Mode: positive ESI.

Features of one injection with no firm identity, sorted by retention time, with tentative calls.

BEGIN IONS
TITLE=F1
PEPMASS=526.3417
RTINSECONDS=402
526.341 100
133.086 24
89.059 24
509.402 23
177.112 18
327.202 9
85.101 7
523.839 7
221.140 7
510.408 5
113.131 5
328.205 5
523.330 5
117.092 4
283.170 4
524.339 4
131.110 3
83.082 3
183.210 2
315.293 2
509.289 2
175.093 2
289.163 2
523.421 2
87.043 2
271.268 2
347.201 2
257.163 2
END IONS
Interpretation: Small ions: 89.059 C4H9O2+, 87.043 C4H7O2+, 85.101 C6H13+. Possible markers: 89.059 (polyethylene glycol unit). No formula scored well. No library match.

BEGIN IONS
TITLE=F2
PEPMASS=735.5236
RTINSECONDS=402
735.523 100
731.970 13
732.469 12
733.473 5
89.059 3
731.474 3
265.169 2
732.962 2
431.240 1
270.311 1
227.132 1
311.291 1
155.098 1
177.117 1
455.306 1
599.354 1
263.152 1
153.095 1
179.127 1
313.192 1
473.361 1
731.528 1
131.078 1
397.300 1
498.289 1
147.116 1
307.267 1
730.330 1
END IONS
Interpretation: Ion formula probably C37H76NaO12+. This ion alone may not settle the call.

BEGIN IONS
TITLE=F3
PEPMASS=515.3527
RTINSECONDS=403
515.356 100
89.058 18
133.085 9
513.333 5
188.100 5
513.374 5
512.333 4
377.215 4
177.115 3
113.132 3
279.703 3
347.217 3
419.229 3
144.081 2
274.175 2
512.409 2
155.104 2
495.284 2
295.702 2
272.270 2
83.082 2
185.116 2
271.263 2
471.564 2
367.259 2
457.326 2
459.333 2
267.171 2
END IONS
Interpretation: Ion formula probably C26H52NaO8+. This ion alone may not settle the call.

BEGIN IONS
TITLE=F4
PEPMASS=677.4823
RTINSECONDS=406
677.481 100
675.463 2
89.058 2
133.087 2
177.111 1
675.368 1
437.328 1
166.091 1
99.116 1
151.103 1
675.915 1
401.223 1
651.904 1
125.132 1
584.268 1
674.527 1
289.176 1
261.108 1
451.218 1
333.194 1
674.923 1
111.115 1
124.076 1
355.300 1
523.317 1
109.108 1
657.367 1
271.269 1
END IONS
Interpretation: Small ions: 125.132 C9H17+, 99.116 C7H15+. No formula scored well. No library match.

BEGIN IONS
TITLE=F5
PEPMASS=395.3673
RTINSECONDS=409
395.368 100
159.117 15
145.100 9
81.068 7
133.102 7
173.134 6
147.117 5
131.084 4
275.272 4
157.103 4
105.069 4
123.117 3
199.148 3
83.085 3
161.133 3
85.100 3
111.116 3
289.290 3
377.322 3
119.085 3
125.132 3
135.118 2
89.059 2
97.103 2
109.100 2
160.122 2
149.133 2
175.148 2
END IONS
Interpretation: Ion formula probably C29H47+. Estimated probability 0.88.
Ranked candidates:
Ikshusterol, CCC(CCC(C)C1CCC2C3C(O)C=C4CC(O)CCC4(C)C3CCC12C)C(C)C as [M+H-2H2O]+ 0.19
Stigmast-4-ene-3,6-diol, CCC(CCC(C)C1CCC2C3CC(O)C4=CC(O)CCC4(C)C3CCC12C)C(C)C as [M+H-2H2O]+ 0.04
CCC(CCC(C)C1CCC2C3C=CC4=CC=CCC4(C)C3CCC12C)C(C)C as [M+H]+ 0.04
other 0.73
Assigned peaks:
395.368 = C29H47+ (precursor)
275.272 = C20H35+
199.148 = C15H19+
175.148 = C13H19+
161.133 = C12H17+
159.117 = C12H15+
149.133 = C11H17+
147.117 = C11H15+
145.100 = C11H13+
133.102 = C10H13+
131.084 = C10H11+
125.132 = C9H17+
123.117 = C9H15+
119.085 = C9H11+
111.116 = C8H15+
109.100 = C8H13+
105.069 = C8H9+
85.100 = C6H13+
83.085 = C6H11+

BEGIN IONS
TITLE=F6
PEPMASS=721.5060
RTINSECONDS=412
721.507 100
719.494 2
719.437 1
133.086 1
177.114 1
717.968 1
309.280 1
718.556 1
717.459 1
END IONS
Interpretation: Ion formula probably C36H74NaO12+. This ion alone may not settle the call.

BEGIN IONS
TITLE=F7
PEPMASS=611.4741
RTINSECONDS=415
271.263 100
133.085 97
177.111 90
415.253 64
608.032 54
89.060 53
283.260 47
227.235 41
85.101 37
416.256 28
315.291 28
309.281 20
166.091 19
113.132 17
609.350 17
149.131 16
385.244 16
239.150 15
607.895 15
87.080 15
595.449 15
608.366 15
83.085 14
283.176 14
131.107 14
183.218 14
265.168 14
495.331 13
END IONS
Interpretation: Ion formula probably C32H67O10+. A better scan would help confirm this.

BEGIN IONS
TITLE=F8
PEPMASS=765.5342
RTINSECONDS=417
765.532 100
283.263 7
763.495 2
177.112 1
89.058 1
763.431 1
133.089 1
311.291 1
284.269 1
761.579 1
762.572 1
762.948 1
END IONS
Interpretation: Ion formula probably C38H78NaO13+. This ion alone may not settle the call. Estimated probability 0.67.
Assigned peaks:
765.532 = C38H78NaO13+ (precursor)
283.263 = C18H35O2+
177.112 = C8H17O4+

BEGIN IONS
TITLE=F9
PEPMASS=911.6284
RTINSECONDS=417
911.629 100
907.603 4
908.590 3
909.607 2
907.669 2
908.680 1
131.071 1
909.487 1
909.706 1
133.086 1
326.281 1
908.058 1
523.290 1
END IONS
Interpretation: Small ions: 133.086 C6H13O3+, 131.071 C6H11O3+. No formula scored well. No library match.

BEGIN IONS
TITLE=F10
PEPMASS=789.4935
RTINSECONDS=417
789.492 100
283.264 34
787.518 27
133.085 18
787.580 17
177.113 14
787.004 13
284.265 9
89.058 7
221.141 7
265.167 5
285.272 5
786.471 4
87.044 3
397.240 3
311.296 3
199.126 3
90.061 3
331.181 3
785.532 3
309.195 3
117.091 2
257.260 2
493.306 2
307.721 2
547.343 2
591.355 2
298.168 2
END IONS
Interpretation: Small ions: 117.091 C6H13O2+, 87.044 C4H7O2+. No formula scored well. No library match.

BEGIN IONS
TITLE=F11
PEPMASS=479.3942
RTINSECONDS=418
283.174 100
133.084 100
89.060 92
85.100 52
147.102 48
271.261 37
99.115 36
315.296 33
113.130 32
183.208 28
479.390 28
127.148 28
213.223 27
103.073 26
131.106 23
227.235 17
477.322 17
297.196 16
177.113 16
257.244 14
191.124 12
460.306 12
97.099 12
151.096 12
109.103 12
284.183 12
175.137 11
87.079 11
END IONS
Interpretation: Ion formula probably C26H55O7+. A better scan would help confirm this.

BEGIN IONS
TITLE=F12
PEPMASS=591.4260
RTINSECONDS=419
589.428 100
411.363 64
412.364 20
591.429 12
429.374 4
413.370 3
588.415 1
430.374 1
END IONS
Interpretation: C35H59O7+; most likely C35H58O7 as [M+H]+. No structure assigned. Some main peaks are unassigned, so the spectrum may be mixed.

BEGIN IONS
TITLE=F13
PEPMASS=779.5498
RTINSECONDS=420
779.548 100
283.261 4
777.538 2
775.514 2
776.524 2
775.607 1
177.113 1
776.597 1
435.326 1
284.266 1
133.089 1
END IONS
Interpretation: Ion formula probably C39H80NaO13+. This ion alone may not settle the call.

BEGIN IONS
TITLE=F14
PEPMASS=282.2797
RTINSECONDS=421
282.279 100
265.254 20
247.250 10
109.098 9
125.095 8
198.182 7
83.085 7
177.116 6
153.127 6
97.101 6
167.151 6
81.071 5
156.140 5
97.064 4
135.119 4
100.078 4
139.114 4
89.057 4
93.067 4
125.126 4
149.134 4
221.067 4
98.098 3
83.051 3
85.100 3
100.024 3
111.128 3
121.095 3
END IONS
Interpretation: Ion formula C18H36NO+; adduct and structure open.

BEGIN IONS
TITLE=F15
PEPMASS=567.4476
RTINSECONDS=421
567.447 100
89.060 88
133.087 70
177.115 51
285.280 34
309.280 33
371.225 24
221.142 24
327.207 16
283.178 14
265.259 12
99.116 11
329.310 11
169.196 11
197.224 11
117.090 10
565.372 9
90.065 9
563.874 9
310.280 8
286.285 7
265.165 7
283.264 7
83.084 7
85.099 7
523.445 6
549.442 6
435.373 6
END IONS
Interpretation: Ion formula probably C30H63O9+. A better scan would help confirm this.

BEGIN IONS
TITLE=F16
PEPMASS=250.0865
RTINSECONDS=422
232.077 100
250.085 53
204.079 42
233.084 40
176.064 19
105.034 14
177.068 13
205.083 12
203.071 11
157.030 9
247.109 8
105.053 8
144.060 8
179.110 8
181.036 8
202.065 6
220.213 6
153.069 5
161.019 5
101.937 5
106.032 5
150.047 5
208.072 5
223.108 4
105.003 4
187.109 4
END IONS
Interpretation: Ion formula C16H12NO2+; adduct and structure open. A better scan would help confirm this.

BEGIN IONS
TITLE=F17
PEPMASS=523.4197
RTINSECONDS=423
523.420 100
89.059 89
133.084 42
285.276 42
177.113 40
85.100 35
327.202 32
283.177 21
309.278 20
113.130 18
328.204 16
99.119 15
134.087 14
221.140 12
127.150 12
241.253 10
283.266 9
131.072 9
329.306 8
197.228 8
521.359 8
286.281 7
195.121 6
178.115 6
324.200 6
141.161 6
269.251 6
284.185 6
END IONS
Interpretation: Ion formula C28H59O8+; adduct and structure open. A better scan would help confirm this.

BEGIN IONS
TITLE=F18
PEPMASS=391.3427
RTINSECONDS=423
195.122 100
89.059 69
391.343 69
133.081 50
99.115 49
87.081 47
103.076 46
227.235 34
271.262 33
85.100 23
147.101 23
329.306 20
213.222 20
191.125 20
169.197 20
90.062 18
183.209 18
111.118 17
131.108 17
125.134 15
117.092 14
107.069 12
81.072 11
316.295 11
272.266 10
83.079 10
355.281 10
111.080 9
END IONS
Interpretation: Ion formula probably C22H47O5+.

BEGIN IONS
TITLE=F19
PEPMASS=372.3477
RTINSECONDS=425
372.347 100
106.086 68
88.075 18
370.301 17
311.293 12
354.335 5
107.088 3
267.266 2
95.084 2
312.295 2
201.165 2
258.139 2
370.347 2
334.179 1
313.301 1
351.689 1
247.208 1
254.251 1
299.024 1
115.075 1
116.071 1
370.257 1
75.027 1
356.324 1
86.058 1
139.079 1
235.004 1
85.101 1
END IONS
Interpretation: [M+H]+ of C22H45NO3; a weak lead is N,N-bis(2-hydroxyethyl)octadecanamide, CCCCCCCCCCCCCCCCCC(=O)N(CCO)CCO or something close to it. Class: Fatty Acyls. A better scan would help confirm this. Estimated probability 0.62.
Ranked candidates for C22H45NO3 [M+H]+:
N,N-bis(2-hydroxyethyl)octadecanamide, CCCCCCCCCCCCCCCCCC(=O)N(CCO)CCO 0.62
other 0.38
Assigned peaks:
372.347 = C22H46NO3+ (precursor)
354.335 = C22H44NO2+
311.293 = C20H39O2+
106.086 = C4H12NO2+
88.075 = C4H10NO+
